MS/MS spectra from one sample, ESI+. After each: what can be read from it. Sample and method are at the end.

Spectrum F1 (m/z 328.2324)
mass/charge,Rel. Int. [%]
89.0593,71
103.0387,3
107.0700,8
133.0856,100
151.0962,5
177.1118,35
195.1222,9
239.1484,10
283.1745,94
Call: Likely formula C14H30O7 ([M+NH4]+, ion C14H34NO7+). Observed at 2.4 min.
Peak assignments: 89.0593 = C4H9O2+; 107.0700 = C4H11O3+; 151.0962 = C6H15O4+ loss of C8H19NO3; 177.1118 = C8H17O4+ loss of C6H17NO3; 195.1222 = C8H19O5+ loss of C6H15NO2; 239.1484 = C10H23O6+ loss of C4H11NO; 283.1745 = C12H27O7+ loss of C2H7N
Structure candidates for C14H30O7 [M+NH4]+, most likely first: CCOCCOCCOCCOCCOCCOCCO: 0.61; something else: 0.39

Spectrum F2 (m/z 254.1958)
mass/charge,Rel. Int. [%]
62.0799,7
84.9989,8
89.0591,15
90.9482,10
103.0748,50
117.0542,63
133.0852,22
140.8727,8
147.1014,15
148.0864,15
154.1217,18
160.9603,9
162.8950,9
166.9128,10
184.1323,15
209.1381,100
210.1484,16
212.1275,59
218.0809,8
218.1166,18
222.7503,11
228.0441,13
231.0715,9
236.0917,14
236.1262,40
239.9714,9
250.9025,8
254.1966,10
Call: Likely formula C11H24O5 ([M+NH4]+, ion C11H28NO5+). Class: Organooxygen compounds. A better scan would help confirm this. Observed at 2.4 min.
Peak assignments: 89.0591 = C4H9O2+ loss of C7H19NO3; 103.0748 = C5H11O2+ loss of C6H17NO3; 117.0542 = C5H9O3+ loss of C6H19NO2; 154.1217 = C9H16NO+ loss of C2H12O4; 184.1323 = C10H18NO2+ loss of CH10O3; 209.1381 = C9H21O5+ loss of C2H7N; 254.1966 = precursor

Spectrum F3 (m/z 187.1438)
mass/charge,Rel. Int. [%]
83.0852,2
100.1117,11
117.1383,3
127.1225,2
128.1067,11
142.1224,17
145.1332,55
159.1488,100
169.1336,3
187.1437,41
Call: [M+H]+ of C9H18N2O2; best candidate, uncertain: N-(6-formamidohexyl)acetamide, CC(=O)NCCCCCCNC=O. Class: Carboxylic acids and derivatives. Observed at 2.5 min.
Peak assignments: 100.1117 = C6H14N+ loss of C3H5NO2; 128.1067 = C7H14NO+ loss of C2H5NO; 142.1224 = C8H16NO+ loss of CH3NO; 145.1332 = C7H17N2O+ loss of C2H2O; 159.1488 = C8H19N2O+ loss of CO; 187.1437 = precursor
Structure candidates for C9H18N2O2 [M+H]+, most likely first: N-(6-formamidohexyl)acetamide, CC(=O)NCCCCCCNC=O: 0.65; something else: 0.35

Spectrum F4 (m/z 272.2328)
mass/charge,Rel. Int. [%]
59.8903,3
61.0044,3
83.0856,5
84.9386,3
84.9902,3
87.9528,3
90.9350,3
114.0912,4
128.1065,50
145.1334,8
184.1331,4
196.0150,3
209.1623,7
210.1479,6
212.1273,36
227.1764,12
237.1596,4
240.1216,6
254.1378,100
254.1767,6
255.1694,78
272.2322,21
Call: Ion formula probably C14H30N3O2+. This spectrum alone may not be enough to confirm it. Much of the strong signal is not assigned to this ion. Observed at 2.5 min.

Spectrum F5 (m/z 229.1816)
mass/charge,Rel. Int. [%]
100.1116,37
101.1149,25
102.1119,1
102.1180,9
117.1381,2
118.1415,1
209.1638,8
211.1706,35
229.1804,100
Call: Composition C12H23N2O2+; not identified further. The selected precursor is its M+2 isotope peak. Observed at 2.6 min.

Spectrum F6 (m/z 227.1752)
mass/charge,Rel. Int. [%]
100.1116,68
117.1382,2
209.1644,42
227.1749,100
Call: Likely formula C12H22N2O2 ([M+H]+, ion C12H23N2O2+). Observed at 2.9 min.
Peak assignments: 100.1116 = C6H14N+ loss of C6H9NO2; 209.1644 = C12H21N2O+ loss of H2O; 227.1749 = precursor
Structure candidates for C12H22N2O2 [M+H]+, most likely first: 1,8-diazacyclotetradecane-2,7-dione, O=C1CCCCC(=O)NCCCCCCN1: 0.38; something else: 0.62

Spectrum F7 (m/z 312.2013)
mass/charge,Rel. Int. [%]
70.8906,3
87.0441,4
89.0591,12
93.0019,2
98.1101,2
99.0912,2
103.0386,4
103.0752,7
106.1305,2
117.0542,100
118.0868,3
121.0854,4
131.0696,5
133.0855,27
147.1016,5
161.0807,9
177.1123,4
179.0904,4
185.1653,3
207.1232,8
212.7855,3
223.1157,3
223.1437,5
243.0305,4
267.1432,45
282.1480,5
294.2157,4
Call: Likely formula C13H26O7 ([M+NH4]+, ion C13H30NO7+). Observed at 3.0 min.
Peak assignments: 89.0591 = C4H9O2+; 103.0386 = C4H7O3+; 103.0752 = C5H11O2+; 117.0542 = C5H9O3+ loss of C8H21NO4; 121.0854 = C5H13O3+ loss of C8H17NO4; 131.0696 = C6H11O3+ loss of C7H19NO4; 147.1016 = C7H15O3+ loss of C6H15NO4; 161.0807 = C7H13O4+ loss of C6H17NO3; 177.1123 = C8H17O4+ loss of C5H13NO3; 179.0904 = C7H15O5+ loss of C6H15NO2; 267.1432 = C11H23O7+ loss of C2H7N
Structure candidates for C13H26O7 [M+NH4]+, most likely first: CCOCCOCCOCCOCCOCC(=O)OC: 0.08; CCOC(=O)CCOCCOCCOCCOCCO: 0.07; something else: 0.85

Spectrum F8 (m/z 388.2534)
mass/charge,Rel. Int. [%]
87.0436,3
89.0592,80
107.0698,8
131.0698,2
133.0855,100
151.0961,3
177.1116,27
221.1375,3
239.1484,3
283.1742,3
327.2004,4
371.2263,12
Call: Likely Octaethylene glycol, OCCOCCOCCOCCOCCOCCOCCOCCO (C16H34O9, [M+NH4]+). Class: Organooxygen compounds. Observed at 3.1 min.
Peak assignments: 89.0592 = C4H9O2+ (*CCOCCO); 107.0698 = C4H11O3+ (*OCCOCCO); 177.1116 = C8H17O4+ (*CCOCCOCCOCCO); 371.2263 = C16H35O9+ loss of NH3
Structure candidates for C16H34O9 [M+NH4]+, most likely first: Octaethylene glycol, OCCOCCOCCOCCOCCOCCOCCOCCO: 0.89; something else: 0.11

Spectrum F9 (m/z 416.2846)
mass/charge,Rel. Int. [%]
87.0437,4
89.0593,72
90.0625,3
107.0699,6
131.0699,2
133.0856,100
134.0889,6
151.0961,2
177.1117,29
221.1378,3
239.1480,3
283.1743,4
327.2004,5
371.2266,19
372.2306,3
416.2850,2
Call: Likely formula C18H38O9 ([M+NH4]+, ion C18H42NO9+). Class: Organooxygen compounds. Observed at 3.1 min.
Peak assignments: 89.0593 = C4H9O2+; 107.0699 = C4H11O3+; 177.1117 = C8H17O4+; 283.1743 = C12H27O7+ loss of C6H15NO2; 327.2004 = C14H31O8+ loss of C4H11NO; 371.2266 = C16H35O9+ loss of C2H7N; 416.2850 = precursor
Structure candidates for C18H38O9 [M+NH4]+, most likely first: 3,6,9,12,15,18,21,24-octaoxahexacosan-1-ol, CCOCCOCCOCCOCCOCCOCCOCCOCCO: 0.41; something else: 0.59

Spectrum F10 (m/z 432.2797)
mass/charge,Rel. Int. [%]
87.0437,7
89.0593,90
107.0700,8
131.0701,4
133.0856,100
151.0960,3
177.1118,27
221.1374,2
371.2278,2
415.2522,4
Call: Likely Nonaethylene glycol, OCCOCCOCCOCCOCCOCCOCCOCCOCCO (C18H38O10, [M+NH4]+). Observed at 3.2 min.
Peak assignments: 87.0437 = C4H7O2+; 89.0593 = C4H9O2+ (*CCOCCO); 107.0700 = C4H11O3+ (*OCCOCCO); 177.1118 = C8H17O4+ (*CCOCCOCCOCCO); 415.2522 = C18H39O10+ loss of NH3
Structure candidates for C18H38O10 [M+NH4]+, most likely first: Nonaethylene glycol, OCCOCCOCCOCCOCCOCCOCCOCCOCCO: 0.88; something else: 0.12

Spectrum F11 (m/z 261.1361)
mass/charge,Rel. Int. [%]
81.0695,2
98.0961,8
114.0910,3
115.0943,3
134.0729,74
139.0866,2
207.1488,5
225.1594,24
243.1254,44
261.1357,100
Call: Ion formula probably C12H22ClN2O2+. Observed at 3.2 min.
Peak assignments: 98.0961 = C6H12N+ loss of C6H10ClNO2; 114.0910 = C6H12NO+ loss of C6H10ClNO; 134.0729 = C6H13ClN+ loss of C6H9NO2; 207.1488 = C12H19N2O+ loss of H3ClO; 225.1594 = C12H21N2O2+ loss of HCl; 243.1254 = C12H20ClN2O+ loss of H2O; 261.1357 = precursor

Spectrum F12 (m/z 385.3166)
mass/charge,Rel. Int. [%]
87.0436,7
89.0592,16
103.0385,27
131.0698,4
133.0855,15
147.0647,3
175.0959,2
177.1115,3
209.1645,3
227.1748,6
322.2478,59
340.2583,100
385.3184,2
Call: Losses from the precursor: C2H7N to 340.2583. Fragments with one fitting formula: 103.0385 C4H7O3+, 89.0592 C4H9O2+, 87.0436 C4H7O2+. Commonly read as 89.0592 (polyethylene glycol unit), though other structures fit. Observed at 3.3 min.

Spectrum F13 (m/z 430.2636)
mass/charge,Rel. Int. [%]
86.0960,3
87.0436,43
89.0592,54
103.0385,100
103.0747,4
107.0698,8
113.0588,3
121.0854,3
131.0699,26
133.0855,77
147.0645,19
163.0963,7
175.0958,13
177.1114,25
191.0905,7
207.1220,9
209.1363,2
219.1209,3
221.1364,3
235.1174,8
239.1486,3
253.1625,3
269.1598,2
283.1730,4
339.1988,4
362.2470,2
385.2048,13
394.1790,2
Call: [M+NH4]+ of C18H36O10; best candidate, uncertain: CCOC(=O)COCCOCCOCCOCCOCCOCCOCCO. Class: Carboxylic acids and derivatives. Observed at 3.3 min.
Peak assignments: 87.0436 = C4H7O2+; 89.0592 = C4H9O2+; 103.0385 = C4H7O3+; 107.0698 = C4H11O3+; 131.0699 = C6H11O3+; 147.0645 = C6H11O4+; 163.0963 = C7H15O4+; 175.0958 = C8H15O4+; 177.1114 = C8H17O4+; 191.0905 = C8H15O5+; 207.1220 = C9H19O5+; 235.1174 = C10H19O6+ loss of C8H21NO4; 385.2048 = C16H33O10+ loss of C2H7N
Structure candidates for C18H36O10 [M+NH4]+, most likely first: CCOC(=O)COCCOCCOCCOCCOCCOCCOCCO: 0.69; COC(=O)CCOCCOCCOCCOCCOCCOCCOCCO: 0.05; something else: 0.26

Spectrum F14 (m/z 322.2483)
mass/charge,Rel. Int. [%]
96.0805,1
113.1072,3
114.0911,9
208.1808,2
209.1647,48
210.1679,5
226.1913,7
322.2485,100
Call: Ion formula probably C18H32N3O2+. Observed at 3.3 min.
Peak assignments: 113.1072 = C6H13N2+; 114.0911 = C6H12NO+; 209.1647 = C12H21N2O+ loss of C6H11NO; 226.1913 = C12H24N3O+ loss of C6H8O; 322.2485 = precursor

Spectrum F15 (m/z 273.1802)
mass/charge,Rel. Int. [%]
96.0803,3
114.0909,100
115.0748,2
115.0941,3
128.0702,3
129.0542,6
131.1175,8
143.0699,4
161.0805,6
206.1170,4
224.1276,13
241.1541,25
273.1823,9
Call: Likely formula C13H24N2O4 ([M+H]+, ion C13H25N2O4+). Class: Fatty Acyls. Observed at 3.4 min.
Peak assignments: 114.0909 = C6H12NO+ loss of C7H13NO3; 129.0542 = C6H9O3+ loss of C7H16N2O; 131.1175 = C6H15N2O+ loss of C7H10O3; 143.0699 = C7H11O3+ loss of C6H14N2O; 161.0805 = C7H13O4+ loss of C6H12N2; 206.1170 = C12H16NO2+ loss of CH9NO2; 224.1276 = C12H18NO3+ loss of CH7NO; 241.1541 = C12H21N2O3+ loss of CH4O; 273.1823 = precursor
Structure candidates for C13H24N2O4 [M+H]+, most likely first: NC(=O)CCCCCNC(=O)CCCCCC(=O)O (in silico): 0.07; COC(=O)CCCCC(=O)NCCCCCC(N)=O (in silico): 0.05; something else: 0.88

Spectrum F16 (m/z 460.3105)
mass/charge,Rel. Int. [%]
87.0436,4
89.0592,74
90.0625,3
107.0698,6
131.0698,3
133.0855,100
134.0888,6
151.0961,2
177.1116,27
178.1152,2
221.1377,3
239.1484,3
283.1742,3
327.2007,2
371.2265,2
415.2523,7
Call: [M+NH4]+ of C20H42O10; best candidate, uncertain: PEG-10EO, CCOCCOCCOCCOCCOCCOCCOCCOCCOCCO. Class: Organooxygen compounds. Observed at 3.4 min.
Peak assignments: 87.0436 = C4H7O2+; 89.0592 = C4H9O2+; 107.0698 = C4H11O3+; 177.1116 = C8H17O4+; 415.2523 = C18H39O10+ loss of C2H7N
Structure candidates for C20H42O10 [M+NH4]+, most likely first: PEG-10EO, CCOCCOCCOCCOCCOCCOCCOCCOCCOCCO: 0.55; something else: 0.45

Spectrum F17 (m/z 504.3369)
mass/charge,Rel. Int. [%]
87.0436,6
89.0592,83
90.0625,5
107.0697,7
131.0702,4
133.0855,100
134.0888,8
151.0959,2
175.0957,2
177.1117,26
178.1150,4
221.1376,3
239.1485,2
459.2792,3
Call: [M+NH4]+ of C22H46O11; best candidate, uncertain: CCOCCOCCOCCOCCOCCOCCOCCOCCOCCOCCO. Observed at 3.6 min.
Peak assignments: 87.0436 = C4H7O2+; 89.0592 = C4H9O2+; 107.0697 = C4H11O3+; 177.1117 = C8H17O4+
Structure candidates for C22H46O11 [M+NH4]+, most likely first: CCOCCOCCOCCOCCOCCOCCOCCOCCOCCOCCO: 0.63; OCCOCCOCCOCCOCCCCOCCOCCOCCOCCOCCO: 0.03; something else: 0.34

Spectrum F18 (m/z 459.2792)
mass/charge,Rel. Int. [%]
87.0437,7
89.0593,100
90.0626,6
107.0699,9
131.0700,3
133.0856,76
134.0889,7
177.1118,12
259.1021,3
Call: [M+H]+ of C20H42O11; best candidate, uncertain: decaethylene glycol, OCCOCCOCCOCCOCCOCCOCCOCCOCCOCCO. Class: Organooxygen compounds. Observed at 3.6 min.
Peak assignments: 87.0437 = C4H7O2+; 89.0593 = C4H9O2+; 107.0699 = C4H11O3+; 177.1118 = C8H17O4+
Structure candidates for C20H42O11 [M+H]+, most likely first: decaethylene glycol, OCCOCCOCCOCCOCCOCCOCCOCCOCCOCCO: 0.70; something else: 0.30

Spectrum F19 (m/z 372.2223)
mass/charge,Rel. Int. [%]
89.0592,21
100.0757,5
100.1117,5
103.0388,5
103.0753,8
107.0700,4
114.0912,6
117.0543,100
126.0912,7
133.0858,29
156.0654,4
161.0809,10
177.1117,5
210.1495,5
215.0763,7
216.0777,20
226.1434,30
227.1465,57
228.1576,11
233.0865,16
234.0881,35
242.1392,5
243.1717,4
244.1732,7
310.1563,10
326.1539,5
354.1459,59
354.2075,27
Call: Ion formula probably C15H34NO9+. Observed at 3.7 min.

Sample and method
Source given for the study: environmental samples
Acquired on: LTQ Orbitrap Elite
Study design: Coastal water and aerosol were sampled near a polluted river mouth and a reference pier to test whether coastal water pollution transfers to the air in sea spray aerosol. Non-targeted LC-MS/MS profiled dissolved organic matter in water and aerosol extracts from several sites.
Material: aerosol
Setting: coastal air
Latitude and longitude as deposited: 32.58 N, 117.13 W
Method: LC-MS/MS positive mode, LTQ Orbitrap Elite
Site: Imperial Beach
Project: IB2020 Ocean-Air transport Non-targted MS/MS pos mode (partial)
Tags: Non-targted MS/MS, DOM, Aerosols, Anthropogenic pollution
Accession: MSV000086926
